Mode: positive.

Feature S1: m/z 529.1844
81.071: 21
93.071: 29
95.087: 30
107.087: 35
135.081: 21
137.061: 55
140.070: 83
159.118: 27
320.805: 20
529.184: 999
Composition C29H30NaO8+; not identified further. Another ion of the same compound would help confirm this. Retention time: 4.3 min.

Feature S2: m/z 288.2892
88.076: 172 (C4H10NO+)
90.977: 34
106.087: 257 (C4H12NO2+ (C13H26 lost))
124.087: 52
135.117: 32 (C10H15+ (C7H23NO2 lost))
166.098: 61
243.211: 45
245.095: 39
271.209: 33
288.289: 999 (precursor)
Ion formula probably C17H38NO2+. Retention time: 4.5 min.
Structure candidates for C17H34O2 [M+NH4]+, most likely first: FA 17:0, CCCCCCCCCCCCCCCCC(=O)O (0.30) | Methyl hexadecanoate, CCCCCCCCCCCCCCCC(=O)OC (0.15) | other (0.55)

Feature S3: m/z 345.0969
137.060: 53 (C8H9O2+)
287.055: 32 (C15H11O6+ (C3H6O lost))
315.050: 505 (C16H11O7+ (C2H6 lost))
316.053: 104
330.073: 314 (C17H14O7+•)
331.077: 66
345.097: 999 (precursor)
[M+H]+ of C18H16O7, probably Nevadensin, COc1ccc(-c2cc(=O)c3c(O)c(OC)c(O)c(OC)c3o2)cc1. Class: Flavonoids. Retention time: 4.3 min.
Structure candidates for C18H16O7 [M+H]+, most likely first: Nevadensin, COc1ccc(-c2cc(=O)c3c(O)c(OC)c(O)c(OC)c3o2)cc1 (0.75) | other (0.25)

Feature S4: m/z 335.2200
95.086: 94 (C7H11+)
109.101: 178 (C8H13+)
121.101: 90
135.117: 114 (C10H15+)
271.205: 152 (C17H28NaO+ (CH2O2 + H2O lost))
289.221: 82
291.231: 161 (C17H32NaO2+ (CO2 lost))
317.216: 108
319.226: 131
335.219: 999 (precursor)
Ion formula probably C18H32NaO4+. Retention time: 4.4 min.

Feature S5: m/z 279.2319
81.071: 999 (C6H9+ (C12H22O2 lost))
95.086: 908 (C7H11+ (C11H20O2 lost))
109.102: 533 (C8H13+ (C10H18O2 lost))
121.101: 420
133.101: 300
135.117: 316 (C10H15+ (C8H16O2 lost))
149.023: 573
237.127: 339
262.090: 353
279.231: 704 (precursor)
Probably FA 18:3, C18H30O2, as [M+H]+. Retention time: 4.5 min.

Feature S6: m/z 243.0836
105.034: 78 (C7H5O+ (C8H10S lost))
198.222: 125
226.081: 999 (C15H14S+•)
227.084: 200
243.084: 739 (precursor)
Ion formula probably C15H15OS+. Retention time: 4.3 min.
Structure candidates for C15H14OS [M+H]+, most likely first: 2-ethyl-8-methyldibenzothiophene 5-oxide, CCc1ccc2c(c1)-c1cc(C)ccc1S2=O (0.15) | 9,9-dimethylthioxanthene 10-oxide, CC1(C)c2ccccc2S(=O)c2ccccc21 (0.11) | 3-ethyl-7-methyldibenzothiophene 5-oxide, CCc1ccc2c(c1)S(=O)c1cc(C)ccc1-2 (0.04) | other (0.70)

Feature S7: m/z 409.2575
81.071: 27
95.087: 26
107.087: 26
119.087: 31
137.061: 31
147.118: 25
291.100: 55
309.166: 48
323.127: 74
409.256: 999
Ion formula probably C23H37O6+. A better scan would help confirm this. Retention time: 4.5 min.

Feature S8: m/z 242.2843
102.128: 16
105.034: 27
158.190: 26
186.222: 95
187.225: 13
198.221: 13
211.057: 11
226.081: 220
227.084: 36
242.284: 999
Composition C16H36N+; not identified further. Retention time: 4.4 min.

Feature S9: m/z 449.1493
83.050: 279 (C5H7O+)
133.065: 46 (C9H9O+)
147.117: 73 (C11H15+)
175.016: 52 (C6H8O4P+)
260.992: 145 (C5H11O8P2+ (C14H20 lost))
337.023: 855 (C11H15O8P2+ (C8H16 lost))
338.027: 115
393.086: 999 (C15H23O8P2+ (C4H8 lost))
394.090: 202
449.149: 138 (precursor)
Ion formula probably C19H31O8P2+. Retention time: 4.3 min.
Structure candidates for C19H30O8P2 [M+H]+, most likely first: CC(C)(C)c1ccc(OP2(=O)OCC3(COP(=O)(O)OC3)CO2)c(C(C)(C)C)c1 (0.51) | other (0.49)

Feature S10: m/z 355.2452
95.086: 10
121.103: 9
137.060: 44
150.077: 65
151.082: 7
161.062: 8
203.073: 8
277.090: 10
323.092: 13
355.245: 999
Composition C18H36NaO5+; not identified further. Another ion of the same compound would help confirm this. Retention time: 4.4 min.

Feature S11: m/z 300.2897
95.086: 172 (C7H11+)
109.101: 391 (C8H13+ (C10H25NO2 lost))
123.117: 367 (C9H15+ (C9H23NO2 lost))
133.101: 322
135.117: 178 (C10H15+ (C8H23NO2 lost))
147.117: 196 (C11H15+ (C7H23NO2 lost))
173.132: 260
181.050: 167
255.211: 440
300.289: 999 (precursor)
Composition C18H38NO2+; not identified further. A better scan would help confirm this. Retention time: 4.4 min.

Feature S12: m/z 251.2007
81.070: 270 (C6H9+ (C10H18O2 lost))
93.070: 105 (C7H9+ (C9H18O2 lost))
95.086: 237 (C7H11+ (C9H16O2 lost))
107.086: 115 (C8H11+ (C8H16O2 lost))
109.101: 206 (C8H13+ (C8H14O2 lost))
121.101: 173
123.117: 111 (C9H15+ (C7H12O2 lost))
233.190: 93 (C16H25O+ (H2O lost))
236.065: 999
251.201: 259 (precursor)
Composition C16H27O2+; not identified further. Retention time: 4.6 min.

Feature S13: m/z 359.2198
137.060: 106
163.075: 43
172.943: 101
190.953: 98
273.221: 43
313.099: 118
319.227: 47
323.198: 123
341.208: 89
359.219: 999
Ion C20H32NaO4+, likely [M+Na]+ of C20H32O4; structure open. Retention time: 4.4 min.

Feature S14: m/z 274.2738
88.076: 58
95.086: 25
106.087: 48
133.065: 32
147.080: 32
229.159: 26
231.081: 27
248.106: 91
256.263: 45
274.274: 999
Ion formula probably C16H36NO2+. Retention time: 4.5 min.

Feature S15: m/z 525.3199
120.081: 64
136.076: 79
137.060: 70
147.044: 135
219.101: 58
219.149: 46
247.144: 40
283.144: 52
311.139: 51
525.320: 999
Low-mass fragments fit 120.081 C8H10N+. Retention time: 4.3 min.

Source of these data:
Organism listed for the study: Homo sapiens
Instrument: Q Exactive
Preparation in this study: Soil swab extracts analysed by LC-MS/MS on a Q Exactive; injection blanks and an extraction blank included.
Sample metadata: time: 0 days since placement; material: soil beneath corpse left hip; treatment: corpse decomposition; setting: pine forest; health: pre rupture
Title: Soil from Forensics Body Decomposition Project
Tags: Corpse, Swab, Decomposition
Repository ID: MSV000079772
